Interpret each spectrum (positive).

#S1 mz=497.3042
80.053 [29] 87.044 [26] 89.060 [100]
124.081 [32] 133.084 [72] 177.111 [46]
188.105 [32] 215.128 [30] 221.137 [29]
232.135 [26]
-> By mass alone: 89.060 C4H9O2+, 87.044 C4H7O2+. Possible markers: 89.060 (polyethylene glycol unit). RT = 3.8 min

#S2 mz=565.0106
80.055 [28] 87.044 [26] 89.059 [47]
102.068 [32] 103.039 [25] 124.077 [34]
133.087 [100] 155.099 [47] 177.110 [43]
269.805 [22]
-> By mass alone: 133.087 C6H13O3+, 103.039 C4H7O3+, 89.059 C4H9O2+, 87.044 C4H7O2+. Possible markers: 133.087 (polyethylene glycol unit), 89.059 (polyethylene glycol unit). RT = 3.9 min

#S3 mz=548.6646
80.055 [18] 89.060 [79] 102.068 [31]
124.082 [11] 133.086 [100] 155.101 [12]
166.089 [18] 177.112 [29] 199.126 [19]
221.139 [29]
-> By mass alone: 133.086 C6H13O3+, 89.060 C4H9O2+. Possible markers: 133.086 (polyethylene glycol unit), 89.060 (polyethylene glycol unit). RT = 3.9 min

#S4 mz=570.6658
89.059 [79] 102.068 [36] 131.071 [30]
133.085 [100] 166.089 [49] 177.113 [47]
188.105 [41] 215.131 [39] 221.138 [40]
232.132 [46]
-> By mass alone: 131.071 C6H11O3+, 89.059 C4H9O2+. Possible markers: 89.059 (polyethylene glycol unit). RT = 3.9 min

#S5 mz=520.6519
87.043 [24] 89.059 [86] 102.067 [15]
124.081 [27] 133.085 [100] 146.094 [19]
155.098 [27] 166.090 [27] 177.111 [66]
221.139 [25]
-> By mass alone: 89.059 C4H9O2+, 87.043 C4H7O2+. Possible markers: 89.059 (polyethylene glycol unit). RT = 3.8 min

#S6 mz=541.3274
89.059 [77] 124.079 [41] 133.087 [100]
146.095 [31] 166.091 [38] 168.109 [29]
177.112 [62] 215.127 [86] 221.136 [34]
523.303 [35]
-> By mass alone: 89.059 C4H9O2+. Possible markers: 89.059 (polyethylene glycol unit). RT = 3.8 min

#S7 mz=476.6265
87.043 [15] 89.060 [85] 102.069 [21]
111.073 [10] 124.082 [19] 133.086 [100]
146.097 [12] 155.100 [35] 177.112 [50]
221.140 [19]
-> By mass alone: 146.097 C10H12N+, 89.060 C4H9O2+, 87.043 C4H7O2+. Possible markers: 89.060 (polyethylene glycol unit). RT = 3.8 min

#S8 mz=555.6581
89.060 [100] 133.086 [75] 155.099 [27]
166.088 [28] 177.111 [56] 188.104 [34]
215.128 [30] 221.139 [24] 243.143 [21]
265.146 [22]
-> By mass alone: 133.086 C6H13O3+, 89.060 C4H9O2+. Possible markers: 133.086 (polyethylene glycol unit), 89.060 (polyethylene glycol unit). RT = 3.8 min

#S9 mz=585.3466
89.060 [39][C4H9O2+] 133.086 [76][C6H13O3+] 177.111 [49][C8H17O4+]
188.108 [19] 215.128 [100][C11H19O4+] 216.134 [22]
221.141 [17] 276.155 [24] 347.206 [18][C17H31O7+]
567.350 [24]
-> C27H53O13+; most likely C27H52O13 as [M+H]+. No structure assigned. RT = 3.9 min.
Structure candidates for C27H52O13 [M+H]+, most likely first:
- C#CCOCCOCCOCCOCCOCCOCCOCCOCCOCCOCCOCCOCCO: 0.48
- something else: 0.52

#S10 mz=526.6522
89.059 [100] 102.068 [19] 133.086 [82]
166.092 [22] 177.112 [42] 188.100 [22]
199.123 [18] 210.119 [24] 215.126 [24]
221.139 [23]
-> By mass alone: 133.086 C6H13O3+, 89.059 C4H9O2+. Possible markers: 133.086 (polyethylene glycol unit), 89.059 (polyethylene glycol unit). RT = 3.8 min

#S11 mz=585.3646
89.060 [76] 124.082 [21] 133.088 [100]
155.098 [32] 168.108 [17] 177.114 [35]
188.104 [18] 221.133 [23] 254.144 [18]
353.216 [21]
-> By mass alone: 89.060 C4H9O2+. Possible markers: 89.060 (polyethylene glycol unit). RT = 3.9 min

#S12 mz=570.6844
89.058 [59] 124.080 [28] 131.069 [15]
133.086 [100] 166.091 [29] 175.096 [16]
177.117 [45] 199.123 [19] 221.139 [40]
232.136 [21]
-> By mass alone: 133.086 C6H13O3+. Possible markers: 133.086 (polyethylene glycol unit). RT = 3.9 min

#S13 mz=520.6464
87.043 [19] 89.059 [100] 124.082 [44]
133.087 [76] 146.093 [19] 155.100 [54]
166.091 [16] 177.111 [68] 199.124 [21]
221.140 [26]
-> By mass alone: 89.059 C4H9O2+, 87.043 C4H7O2+. Possible markers: 89.059 (polyethylene glycol unit). RT = 3.8 min

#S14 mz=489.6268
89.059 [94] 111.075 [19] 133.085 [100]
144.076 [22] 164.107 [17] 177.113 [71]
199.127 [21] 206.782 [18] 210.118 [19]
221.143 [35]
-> By mass alone: 164.107 C10H14NO+, 144.076 C5H10N3O2+, 89.059 C4H9O2+. Possible markers: 89.059 (polyethylene glycol unit). RT = 3.8 min

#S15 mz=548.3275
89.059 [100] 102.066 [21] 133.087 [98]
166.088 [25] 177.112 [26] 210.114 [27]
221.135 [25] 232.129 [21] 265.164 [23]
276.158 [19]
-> Ion formula probably C23H50NO13+. A better scan would help confirm this. RT = 3.8 min

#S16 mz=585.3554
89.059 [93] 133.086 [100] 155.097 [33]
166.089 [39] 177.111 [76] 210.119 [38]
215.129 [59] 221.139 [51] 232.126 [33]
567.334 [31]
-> By mass alone: 133.086 C6H13O3+, 89.059 C4H9O2+. Possible markers: 133.086 (polyethylene glycol unit), 89.059 (polyethylene glycol unit). RT = 3.9 min

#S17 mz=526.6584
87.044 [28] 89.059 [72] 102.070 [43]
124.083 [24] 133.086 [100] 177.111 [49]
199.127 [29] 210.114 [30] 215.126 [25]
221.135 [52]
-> By mass alone: 133.086 C6H13O3+, 89.059 C4H9O2+, 87.044 C4H7O2+. Possible markers: 133.086 (polyethylene glycol unit), 89.059 (polyethylene glycol unit). RT = 3.8 min

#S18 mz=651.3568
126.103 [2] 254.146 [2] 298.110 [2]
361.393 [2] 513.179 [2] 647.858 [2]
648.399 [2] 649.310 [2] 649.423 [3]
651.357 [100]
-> Ion formula probably C29H56NaO14+. Another ion of the same compound would help confirm this. RT = 3.9 min

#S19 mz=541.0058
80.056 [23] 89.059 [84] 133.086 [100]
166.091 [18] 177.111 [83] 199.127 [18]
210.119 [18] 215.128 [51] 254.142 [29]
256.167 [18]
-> By mass alone: 89.059 C4H9O2+. Possible markers: 89.059 (polyethylene glycol unit). RT = 3.9 min

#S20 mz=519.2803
89.060 [38][C4H9O2+] 124.081 [13] 133.086 [48][C6H13O3+]
166.089 [15] 177.113 [17] 188.105 [14]
210.118 [15] 221.137 [12][C10H21O5+] 232.129 [13]
519.276 [100][precursor]
-> C25H43O11+; most likely C25H42O11 as [M+H]+. No structure assigned. A better scan would help confirm this. RT = 3.8 min.
Structure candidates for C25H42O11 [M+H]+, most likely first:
- O=Cc1ccc(OCCOCCOCCOCCOCCOCCOCCOCCOCCO)cc1: 0.17
- something else: 0.83

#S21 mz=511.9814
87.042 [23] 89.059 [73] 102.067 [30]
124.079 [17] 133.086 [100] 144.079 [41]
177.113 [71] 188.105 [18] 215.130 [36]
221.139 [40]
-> By mass alone: 133.086 C6H13O3+, 89.059 C4H9O2+. Possible markers: 133.086 (polyethylene glycol unit), 89.059 (polyethylene glycol unit). RT = 3.8 min

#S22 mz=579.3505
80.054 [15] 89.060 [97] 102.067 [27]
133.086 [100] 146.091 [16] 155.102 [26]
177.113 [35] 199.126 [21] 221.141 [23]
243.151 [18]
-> Ion formula probably C32H51O9+. A better scan would help confirm this. RT = 3.9 min

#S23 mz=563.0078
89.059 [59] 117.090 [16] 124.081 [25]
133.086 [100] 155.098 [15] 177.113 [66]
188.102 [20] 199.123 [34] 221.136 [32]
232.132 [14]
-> By mass alone: 133.086 C6H13O3+, 89.059 C4H9O2+. Possible markers: 133.086 (polyethylene glycol unit), 89.059 (polyethylene glycol unit). RT = 3.9 min

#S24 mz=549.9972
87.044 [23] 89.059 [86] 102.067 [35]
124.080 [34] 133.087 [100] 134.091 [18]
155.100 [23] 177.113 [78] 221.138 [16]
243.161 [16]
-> By mass alone: 133.087 C6H13O3+, 89.059 C4H9O2+, 87.044 C4H7O2+. Possible markers: 133.087 (polyethylene glycol unit), 89.059 (polyethylene glycol unit). RT = 3.9 min

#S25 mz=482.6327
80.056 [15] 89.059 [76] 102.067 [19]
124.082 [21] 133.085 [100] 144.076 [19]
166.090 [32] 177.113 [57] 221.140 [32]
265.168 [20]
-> By mass alone: 89.059 C4H9O2+. Possible markers: 89.059 (polyethylene glycol unit). RT = 3.7 min

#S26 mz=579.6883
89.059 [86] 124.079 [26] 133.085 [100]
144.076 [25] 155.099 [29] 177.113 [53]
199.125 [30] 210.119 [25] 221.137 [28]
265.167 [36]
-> By mass alone: 89.059 C4H9O2+. Possible markers: 89.059 (polyethylene glycol unit). RT = 3.9 min

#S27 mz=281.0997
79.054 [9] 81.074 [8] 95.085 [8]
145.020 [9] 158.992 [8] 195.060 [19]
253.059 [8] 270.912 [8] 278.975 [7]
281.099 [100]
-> Ion formula probably C12H18NaO6+. A better scan would help confirm this. RT = 3.8 min

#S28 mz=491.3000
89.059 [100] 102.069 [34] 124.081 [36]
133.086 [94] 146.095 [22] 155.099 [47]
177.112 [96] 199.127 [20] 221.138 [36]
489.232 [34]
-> Ion formula probably C28H43O7+. A better scan would help confirm this. RT = 3.8 min

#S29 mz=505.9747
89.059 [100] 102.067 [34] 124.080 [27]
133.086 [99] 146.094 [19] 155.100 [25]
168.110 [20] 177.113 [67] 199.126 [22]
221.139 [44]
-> By mass alone: 89.059 C4H9O2+. Possible markers: 89.059 (polyethylene glycol unit). RT = 3.8 min

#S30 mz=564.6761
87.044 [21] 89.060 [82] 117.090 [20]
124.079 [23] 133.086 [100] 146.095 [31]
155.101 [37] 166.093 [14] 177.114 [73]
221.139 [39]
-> By mass alone: 89.060 C4H9O2+, 87.044 C4H7O2+. Possible markers: 89.060 (polyethylene glycol unit). RT = 3.9 min

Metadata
Sample origin: Homo sapiens
Mass spectrometer: maXis
Preparation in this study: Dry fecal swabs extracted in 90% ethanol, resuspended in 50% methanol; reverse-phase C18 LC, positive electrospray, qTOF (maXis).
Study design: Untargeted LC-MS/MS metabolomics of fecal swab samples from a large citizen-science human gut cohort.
Clinical group: healthy
Extract: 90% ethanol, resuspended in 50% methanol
Material: feces
Title: AmericanGut3K dataset
